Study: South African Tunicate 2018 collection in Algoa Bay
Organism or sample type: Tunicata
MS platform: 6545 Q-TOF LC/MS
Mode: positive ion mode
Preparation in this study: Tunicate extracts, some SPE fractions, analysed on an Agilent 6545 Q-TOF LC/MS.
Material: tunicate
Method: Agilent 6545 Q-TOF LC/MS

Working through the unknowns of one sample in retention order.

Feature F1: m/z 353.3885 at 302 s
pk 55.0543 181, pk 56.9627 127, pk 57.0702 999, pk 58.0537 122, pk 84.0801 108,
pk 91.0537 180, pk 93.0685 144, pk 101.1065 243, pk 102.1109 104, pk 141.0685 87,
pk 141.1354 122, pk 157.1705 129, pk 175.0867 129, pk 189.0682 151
By mass alone: 141.0685 C11H9+, 101.1065 C5H13N2+, 91.0537 C7H7+, 84.0801 C5H10N+, 57.0702 C4H9+, 55.0543 C4H7+. Tentative formulas, best first: C23H49N2+ 0.17. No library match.

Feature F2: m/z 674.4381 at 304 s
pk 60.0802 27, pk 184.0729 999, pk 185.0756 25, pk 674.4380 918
Ion formula probably C35H65NO9P+. Class: Glycerophospholipids. Confidence 0.90.
Assigned peaks: 184.0729 C5H15NO4P+ | 674.4380 C35H65NO9P+ (precursor)

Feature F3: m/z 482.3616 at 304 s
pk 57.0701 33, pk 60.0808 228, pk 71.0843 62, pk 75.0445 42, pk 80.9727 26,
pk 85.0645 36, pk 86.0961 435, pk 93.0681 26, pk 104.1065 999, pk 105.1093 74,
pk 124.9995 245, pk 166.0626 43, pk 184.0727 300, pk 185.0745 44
C24H53NO6P+; most likely C24H52NO6P as [M+H]+. No structure assigned. Class: Glycerophospholipids. Confidence 0.94.
Assigned peaks: 60.0808 C3H10N+ | 71.0843 C5H11+ | 75.0445 C3H7O2+ | 86.0961 C5H12N+ | 104.1065 C5H14NO+ | 124.9995 C2H6O4P+ | 166.0626 C5H13NO3P+ | 184.0727 C5H15NO4P+

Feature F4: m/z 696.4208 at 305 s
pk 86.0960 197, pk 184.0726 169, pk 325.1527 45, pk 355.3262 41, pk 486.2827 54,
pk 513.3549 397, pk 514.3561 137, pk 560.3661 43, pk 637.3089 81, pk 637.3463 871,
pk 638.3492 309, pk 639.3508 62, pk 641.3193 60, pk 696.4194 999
C35H64NNaO9P+; most likely C35H64NO9P as [M+Na]+. No structure assigned. Confidence 0.71.
Assigned peaks: 86.0960 C5H12N+ | 325.1527 C15H27NaO4P+ | 637.3463 C32H55NaO9P+ | 696.4194 C35H64NNaO9P+ (precursor)
Candidates for C35H64NO9P [M+Na]+, with the chance of each: CCCCCCCCCCCCCCCC(=O)OCC(COP(=O)([O-])OCC[N+](C)(C)C)OC(=O)CCCCCCc1ccco1 (in silico): 6% | not listed: 94%

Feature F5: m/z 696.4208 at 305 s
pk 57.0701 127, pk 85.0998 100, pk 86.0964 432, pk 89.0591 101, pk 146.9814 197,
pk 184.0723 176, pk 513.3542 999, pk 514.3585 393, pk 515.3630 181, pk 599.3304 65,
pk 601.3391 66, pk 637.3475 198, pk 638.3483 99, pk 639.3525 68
Ion formula probably C35H64NNaO9P+. Confidence 0.76.
Assigned peaks: 57.0701 C4H9+ | 85.0998 C6H13+ | 86.0964 C5H12N+ | 146.9814 C2H5NaO4P+ | 637.3475 C32H55NaO9P+
Candidates for C35H64NO9P [M+Na]+, with the chance of each: CCCCCCCCCCCCCCCC(=O)OCC(COP(=O)([O-])OCC[N+](C)(C)C)OC(=O)CCCCCCc1ccco1 (in silico): 6% | not listed: 94%

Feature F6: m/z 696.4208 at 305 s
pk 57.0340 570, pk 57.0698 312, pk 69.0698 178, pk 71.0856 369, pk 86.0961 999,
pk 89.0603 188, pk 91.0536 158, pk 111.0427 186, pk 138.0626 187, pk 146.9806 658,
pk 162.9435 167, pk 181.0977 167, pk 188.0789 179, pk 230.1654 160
C35H64NNaO9P+; most likely C35H64NO9P as [M+Na]+. No structure assigned. This scan alone may not settle the call. Confidence 0.71.
Assigned peaks: 57.0340 C3H5O+ | 57.0698 C4H9+ | 69.0698 C5H9+ | 71.0856 C5H11+ | 86.0961 C5H12N+ | 91.0536 C7H7+ | 111.0427 C6H7O2+ | 146.9806 C2H5NaO4P+ | 188.0789 C10H13NaO2+•

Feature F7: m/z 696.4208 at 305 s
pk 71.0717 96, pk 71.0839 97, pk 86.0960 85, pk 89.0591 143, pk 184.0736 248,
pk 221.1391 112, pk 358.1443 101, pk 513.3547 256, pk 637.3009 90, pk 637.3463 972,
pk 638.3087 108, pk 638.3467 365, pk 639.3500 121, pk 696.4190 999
C35H64NNaO9P+; most likely C35H64NO9P as [M+Na]+. No structure assigned. This scan alone may not settle the call. Confidence 0.71.
Assigned peaks: 86.0960 C5H12N+ | 637.3463 C32H55NaO9P+ | 696.4190 C35H64NNaO9P+ (precursor)

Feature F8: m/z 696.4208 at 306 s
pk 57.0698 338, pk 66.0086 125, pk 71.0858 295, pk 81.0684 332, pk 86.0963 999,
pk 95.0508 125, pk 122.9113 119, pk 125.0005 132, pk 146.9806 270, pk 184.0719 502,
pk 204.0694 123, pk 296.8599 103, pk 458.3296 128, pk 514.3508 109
Ion formula probably C35H64NNaO9P+. Class: Glycerophospholipids. This ion alone may not settle the call. Confidence 0.87.
Assigned peaks: 57.0698 C4H9+ | 71.0858 C5H11+ | 86.0963 C5H12N+ | 146.9806 C2H5NaO4P+ | 514.3508 C30H52NaO3P+•

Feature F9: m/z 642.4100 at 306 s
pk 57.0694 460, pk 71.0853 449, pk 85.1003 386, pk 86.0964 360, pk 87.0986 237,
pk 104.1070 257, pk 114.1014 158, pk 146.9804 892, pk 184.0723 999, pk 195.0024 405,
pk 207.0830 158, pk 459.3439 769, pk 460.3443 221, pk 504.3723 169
Ion formula probably C32H62NNaO8P+. This scan alone may not settle the call. Confidence 0.73.
Assigned peaks: 57.0694 C4H9+ | 71.0853 C5H11+ | 85.1003 C6H13+ | 86.0964 C5H12N+ | 104.1070 C5H14NO+ | 146.9804 C2H5NaO4P+ | 195.0024 C3H9NaO6P+ | 504.3723 C31H53O3P+•

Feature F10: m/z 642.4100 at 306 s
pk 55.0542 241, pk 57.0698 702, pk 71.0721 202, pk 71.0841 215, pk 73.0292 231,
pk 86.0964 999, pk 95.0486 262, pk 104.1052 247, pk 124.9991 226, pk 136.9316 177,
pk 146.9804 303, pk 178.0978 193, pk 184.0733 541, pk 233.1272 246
Tentatively the lipid PC 24:1 (C32H62NO8P, [M+Na]+). This scan alone may not settle the call. Confidence 0.69.
Assigned peaks: 55.0542 C4H7+ | 57.0698 C4H9+ | 86.0964 C5H12N+ | 95.0486 C6H7O+ | 146.9804 C2H5NaO4P+ | 233.1272 C9H23NaO3P+

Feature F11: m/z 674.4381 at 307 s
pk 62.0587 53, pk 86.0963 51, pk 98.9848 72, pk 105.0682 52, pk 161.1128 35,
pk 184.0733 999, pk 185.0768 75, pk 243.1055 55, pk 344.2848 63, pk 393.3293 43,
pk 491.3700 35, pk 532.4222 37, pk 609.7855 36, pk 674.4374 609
Ion formula probably C35H65NO9P+. Class: Glycerophospholipids. Confidence 0.75.
Assigned peaks: 62.0587 C2H8NO+ | 86.0963 C5H12N+ | 184.0733 C5H15NO4P+ | 674.4374 C35H65NO9P+ (precursor)

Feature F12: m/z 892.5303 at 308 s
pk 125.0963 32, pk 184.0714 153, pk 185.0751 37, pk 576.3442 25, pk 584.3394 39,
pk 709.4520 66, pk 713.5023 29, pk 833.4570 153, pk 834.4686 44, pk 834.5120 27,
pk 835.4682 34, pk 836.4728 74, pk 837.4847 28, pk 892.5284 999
Ion formula probably C46H80NNaO12P+. Confidence 0.66.
Assigned peaks: 125.0963 C8H13O+ | 576.3442 C32H51NO6P+ | 833.4570 C43H71NaO12P+ | 835.4682 C43H73NaO12P+ | 836.4728 C43H74NaO12P+• | 892.5284 C46H80NNaO12P+ (precursor)

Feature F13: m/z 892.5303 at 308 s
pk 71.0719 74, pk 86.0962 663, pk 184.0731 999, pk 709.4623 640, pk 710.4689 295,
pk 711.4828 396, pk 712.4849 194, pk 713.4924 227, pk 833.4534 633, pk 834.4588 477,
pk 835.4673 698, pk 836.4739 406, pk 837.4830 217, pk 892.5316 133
Ion formula probably C46H80NNaO12P+. Class: Glycerophospholipids. Confidence 0.71.
Assigned peaks: 86.0962 C5H12N+ | 833.4534 C43H71NaO12P+ | 834.4588 C43H72NaO12P+• | 835.4673 C43H73NaO12P+ | 836.4739 C43H74NaO12P+• | 892.5316 C46H80NNaO12P+ (precursor)

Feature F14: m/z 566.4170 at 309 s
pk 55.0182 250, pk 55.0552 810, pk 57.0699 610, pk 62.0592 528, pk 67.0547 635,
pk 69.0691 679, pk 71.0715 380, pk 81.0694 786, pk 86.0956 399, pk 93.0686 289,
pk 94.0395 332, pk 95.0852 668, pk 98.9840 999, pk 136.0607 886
Ion formula probably C29H61NO7P+. This scan alone may not settle the call. Confidence 0.72.
Assigned peaks: 55.0182 C3H3O+ | 57.0699 C4H9+ | 62.0592 C2H8NO+ | 67.0547 C5H7+ | 69.0691 C5H9+ | 81.0694 C6H9+ | 86.0956 C5H12N+ | 93.0686 C7H9+ | 95.0852 C7H11+ | 98.9840 H4O4P+ | 136.0607 C4H10NO4+

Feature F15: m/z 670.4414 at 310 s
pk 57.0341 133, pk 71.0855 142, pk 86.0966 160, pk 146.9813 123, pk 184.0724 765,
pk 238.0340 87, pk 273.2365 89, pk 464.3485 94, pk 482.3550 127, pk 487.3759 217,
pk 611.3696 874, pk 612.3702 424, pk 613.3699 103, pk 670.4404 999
Composition C34H66NNaO8P+; not identified further. Class: Glycerophospholipids. Confidence 0.94.
Assigned peaks: 57.0341 C3H5O+ | 71.0855 C5H11+ | 86.0966 C5H12N+ | 146.9813 C2H5NaO4P+ | 670.4404 C34H66NNaO8P+ (precursor)

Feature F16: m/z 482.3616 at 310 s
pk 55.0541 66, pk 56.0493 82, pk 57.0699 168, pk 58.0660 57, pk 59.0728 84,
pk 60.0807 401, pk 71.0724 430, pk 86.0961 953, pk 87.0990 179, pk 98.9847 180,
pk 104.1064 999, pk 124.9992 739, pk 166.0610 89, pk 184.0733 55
C24H53NO6P+; most likely C24H52NO6P as [M+H]+. No structure assigned. Class: Glycerophospholipids. Confidence 0.81.
Assigned peaks: 55.0541 C4H7+ | 56.0493 C3H6N+ | 57.0699 C4H9+ | 60.0807 C3H10N+ | 86.0961 C5H12N+ | 98.9847 H4O4P+ | 104.1064 C5H14NO+ | 124.9992 C2H6O4P+ | 166.0610 C5H13NO3P+ | 184.0733 C5H15NO4P+

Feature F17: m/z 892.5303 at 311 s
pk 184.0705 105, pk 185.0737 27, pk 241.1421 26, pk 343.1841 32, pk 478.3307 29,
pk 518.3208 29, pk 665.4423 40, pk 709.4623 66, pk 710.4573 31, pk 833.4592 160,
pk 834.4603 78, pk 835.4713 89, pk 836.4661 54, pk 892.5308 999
Ion formula probably C46H80NNaO12P+. Confidence 0.59.
Assigned peaks: 241.1421 C13H21O4+ | 478.3307 C31H44NO3+ | 835.4713 C43H73NaO12P+ | 836.4661 C42H72NNaO12P+ | 892.5308 C46H80NNaO12P+ (precursor)

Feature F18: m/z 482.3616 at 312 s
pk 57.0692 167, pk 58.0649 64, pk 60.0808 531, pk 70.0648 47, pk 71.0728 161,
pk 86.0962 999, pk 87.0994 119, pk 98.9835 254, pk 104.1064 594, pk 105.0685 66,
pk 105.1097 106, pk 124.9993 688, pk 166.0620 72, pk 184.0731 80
C24H53NO6P+; most likely C24H52NO6P as [M+H]+. No structure assigned. Class: Glycerophospholipids. Confidence 0.81.
Assigned peaks: 57.0692 C4H9+ | 58.0649 C3H8N+ | 60.0808 C3H10N+ | 70.0648 C4H8N+ | 86.0962 C5H12N+ | 98.9835 H4O4P+ | 104.1064 C5H14NO+ | 105.0685 C8H9+ | 124.9993 C2H6O4P+ | 166.0620 C5H13NO3P+ | 184.0731 C5H15NO4P+

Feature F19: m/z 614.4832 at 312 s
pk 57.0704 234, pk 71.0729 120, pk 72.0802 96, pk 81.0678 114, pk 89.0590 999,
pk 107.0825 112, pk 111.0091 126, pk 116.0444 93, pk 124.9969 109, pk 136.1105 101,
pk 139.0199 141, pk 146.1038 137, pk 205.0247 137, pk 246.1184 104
Ion formula probably C31H68NO10+. Confidence 0.58.
Assigned peaks: 57.0704 C4H9+ | 89.0590 C4H9O2+
Candidates for C31H64O10 [M+NH4]+, with the chance of each: CCCCCCCCCCCCCOCCOCCOCCOCCOCCOCCOCCOCCOCCO: 15% | not listed: 85%

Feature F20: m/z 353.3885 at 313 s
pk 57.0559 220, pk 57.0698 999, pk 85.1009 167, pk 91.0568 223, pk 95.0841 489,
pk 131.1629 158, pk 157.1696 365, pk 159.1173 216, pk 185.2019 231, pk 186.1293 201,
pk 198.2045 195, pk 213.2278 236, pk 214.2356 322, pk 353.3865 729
By mass alone: 157.1696 C9H21N2+, 85.1009 C6H13+, 57.0698 C4H9+. No confident formula. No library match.

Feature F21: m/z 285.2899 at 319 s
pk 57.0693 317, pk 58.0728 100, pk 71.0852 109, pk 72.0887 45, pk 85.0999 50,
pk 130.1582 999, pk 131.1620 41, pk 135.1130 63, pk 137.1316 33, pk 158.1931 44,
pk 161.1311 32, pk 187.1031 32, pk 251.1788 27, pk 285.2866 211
C17H37N2O+; most likely C17H36N2O as [M+H]+. No structure assigned. This scan alone may not settle the call. Confidence 0.78.
Assigned peaks: 57.0693 C4H9+ | 71.0852 C5H11+ | 85.0999 C6H13+ | 130.1582 C8H20N+ | 285.2866 C17H37N2O+ (precursor)
Candidates for C17H36N2O [M+H]+, with the chance of each: 1,3-dioctylurea, CCCCCCCCNC(=O)NCCCCCCCC: 5% | 1-(2-ethylhexyl)-3-octylurea, CCCCCCCCNC(=O)NCC(CC)CCCC: 3% | 1,3-bis(2-ethylhexyl)urea, CCCCC(CC)CNC(=O)NCC(CC)CCCC: 3% | not listed: 89%

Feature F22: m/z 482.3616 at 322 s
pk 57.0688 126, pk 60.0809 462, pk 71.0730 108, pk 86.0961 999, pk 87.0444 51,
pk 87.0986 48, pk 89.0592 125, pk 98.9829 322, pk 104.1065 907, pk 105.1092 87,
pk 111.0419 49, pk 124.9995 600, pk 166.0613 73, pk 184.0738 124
C24H53NO6P+; most likely C24H52NO6P as [M+H]+. No structure assigned. Class: Glycerophospholipids. Confidence 0.80.
Assigned peaks: 57.0688 C4H9+ | 60.0809 C3H10N+ | 86.0961 C5H12N+ | 87.0444 C4H7O2+ | 98.9829 H4O4P+ | 104.1065 C5H14NO+ | 124.9995 C2H6O4P+ | 166.0613 C5H13NO3P+

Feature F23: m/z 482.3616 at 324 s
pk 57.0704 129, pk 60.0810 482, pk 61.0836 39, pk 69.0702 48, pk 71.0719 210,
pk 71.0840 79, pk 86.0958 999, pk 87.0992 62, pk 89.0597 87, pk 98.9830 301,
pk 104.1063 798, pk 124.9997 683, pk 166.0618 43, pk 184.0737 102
C24H53NO6P+; most likely C24H52NO6P as [M+H]+. No structure assigned. Class: Glycerophospholipids. Confidence 0.81.
Assigned peaks: 57.0704 C4H9+ | 60.0810 C3H10N+ | 69.0702 C5H9+ | 86.0958 C5H12N+ | 98.9830 H4O4P+ | 104.1063 C5H14NO+ | 124.9997 C2H6O4P+ | 166.0618 C5H13NO3P+

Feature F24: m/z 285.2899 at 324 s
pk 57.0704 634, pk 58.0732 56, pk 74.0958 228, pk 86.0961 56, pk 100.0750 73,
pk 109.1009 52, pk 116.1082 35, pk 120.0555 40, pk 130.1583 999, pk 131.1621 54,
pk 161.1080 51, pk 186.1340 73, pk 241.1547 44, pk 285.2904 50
[M+H]+ of C17H36N2O; best candidate, uncertain: 1,1,3,3-Tetrabutylurea, CCCCN(CCCC)C(O)=[N+](CCCC)CCCC. Confidence 0.70.
Assigned peaks: 57.0704 C4H9+ | 74.0958 C4H12N+ | 86.0961 C5H12N+ | 100.0750 C5H10NO+ | 109.1009 C8H13+ | 130.1583 C8H20N+ | 285.2904 C17H37N2O+ (precursor)
Candidates for C17H37N2O [M+H]+, with the chance of each: 1,1,3,3-Tetrabutylurea, CCCCN(CCCC)C(O)=[N+](CCCC)CCCC: 70% | not listed: 30%

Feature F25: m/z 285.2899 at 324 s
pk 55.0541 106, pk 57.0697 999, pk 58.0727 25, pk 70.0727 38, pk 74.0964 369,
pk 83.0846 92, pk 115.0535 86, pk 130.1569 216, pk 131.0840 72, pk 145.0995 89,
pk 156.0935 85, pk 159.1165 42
[M+H]+ of C17H36N2O; best candidate, uncertain: 1,1,3,3-Tetrabutylurea, CCCCN(CCCC)C(O)=[N+](CCCC)CCCC. Confidence 0.57.
Assigned peaks: 55.0541 C4H7+ | 57.0697 C4H9+ | 74.0964 C4H12N+ | 83.0846 C6H11+
Candidates, with the chance of each: 1,1,3,3-Tetrabutylurea, CCCCN(CCCC)C(O)=[N+](CCCC)CCCC as [M+H]+: 57% | 1,1-dibutyl-3-octylurea, CCCCCCCCNC(=O)N(CCCC)CCCC as [M+H]+: 4% | not listed: 39%

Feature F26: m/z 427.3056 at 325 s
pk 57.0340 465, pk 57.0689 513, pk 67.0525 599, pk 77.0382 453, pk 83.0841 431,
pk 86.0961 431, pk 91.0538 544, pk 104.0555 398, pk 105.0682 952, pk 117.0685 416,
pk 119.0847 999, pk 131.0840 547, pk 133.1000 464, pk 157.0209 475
By mass alone: 133.1000 C10H13+, 131.0840 C10H11+, 119.0847 C9H11+, 117.0685 C9H9+, 91.0538 C7H7+, 86.0961 C5H12N+, 77.0382 C6H5+, 57.0689 C4H9+, 57.0340 C3H5O+. No confident formula. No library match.

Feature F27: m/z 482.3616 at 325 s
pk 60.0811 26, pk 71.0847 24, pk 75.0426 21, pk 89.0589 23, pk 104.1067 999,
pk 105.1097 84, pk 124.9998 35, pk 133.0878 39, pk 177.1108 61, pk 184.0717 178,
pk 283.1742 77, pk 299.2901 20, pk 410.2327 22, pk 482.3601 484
C24H53NO6P+; most likely C24H52NO6P as [M+H]+. No structure assigned. Class: Glycerophospholipids. Confidence 0.93.
Assigned peaks: 104.1067 C5H14NO+ | 184.0717 C5H15NO4P+ | 482.3601 C24H53NO6P+ (precursor)

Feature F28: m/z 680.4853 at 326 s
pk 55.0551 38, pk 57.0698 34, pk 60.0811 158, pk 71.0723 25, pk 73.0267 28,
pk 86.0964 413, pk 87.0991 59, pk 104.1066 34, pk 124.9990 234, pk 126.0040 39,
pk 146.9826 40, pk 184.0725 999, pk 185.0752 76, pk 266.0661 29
Ion formula probably C35H71NO9P+. Class: Glycerophospholipids. Confidence 0.68.
Assigned peaks: 60.0811 C3H10N+ | 86.0964 C5H12N+ | 124.9990 C2H6O4P+ | 184.0725 C5H15NO4P+

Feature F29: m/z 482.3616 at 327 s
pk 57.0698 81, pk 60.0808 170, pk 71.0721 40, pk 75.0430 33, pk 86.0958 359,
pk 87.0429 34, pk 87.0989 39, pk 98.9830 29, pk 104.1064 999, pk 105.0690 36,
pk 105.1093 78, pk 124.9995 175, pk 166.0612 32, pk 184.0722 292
C24H53NO6P+; most likely C24H52NO6P as [M+H]+. No structure assigned. Class: Glycerophospholipids. Confidence 0.94.
Assigned peaks: 57.0698 C4H9+ | 60.0808 C3H10N+ | 86.0958 C5H12N+ | 104.1064 C5H14NO+ | 124.9995 C2H6O4P+ | 184.0722 C5H15NO4P+
